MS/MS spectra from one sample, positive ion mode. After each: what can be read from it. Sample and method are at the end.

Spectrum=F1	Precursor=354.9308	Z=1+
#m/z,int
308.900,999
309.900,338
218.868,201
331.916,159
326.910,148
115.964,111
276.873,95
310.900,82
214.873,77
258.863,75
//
Likely inorganic or metal-containing ion. (p = 0.80). Elutes at 10.9 min.

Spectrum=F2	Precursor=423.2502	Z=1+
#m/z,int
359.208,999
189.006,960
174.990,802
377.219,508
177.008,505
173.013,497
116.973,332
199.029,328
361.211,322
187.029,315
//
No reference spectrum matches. No formula scored well. Elutes at 10.9 min.

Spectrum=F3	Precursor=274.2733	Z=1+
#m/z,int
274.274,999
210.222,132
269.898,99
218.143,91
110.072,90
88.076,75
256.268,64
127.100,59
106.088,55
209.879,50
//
Composition C16H36NO2+; not identified further. Elutes at 10.9 min.

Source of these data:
Instrument: Q Exactive
Study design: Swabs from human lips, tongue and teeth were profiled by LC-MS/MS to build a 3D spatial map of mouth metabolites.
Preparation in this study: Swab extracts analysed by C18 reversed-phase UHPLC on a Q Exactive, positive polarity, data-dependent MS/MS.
Run type: standard
Method: C18 RP-UHPLC, Q Exactive, positive mode
Study: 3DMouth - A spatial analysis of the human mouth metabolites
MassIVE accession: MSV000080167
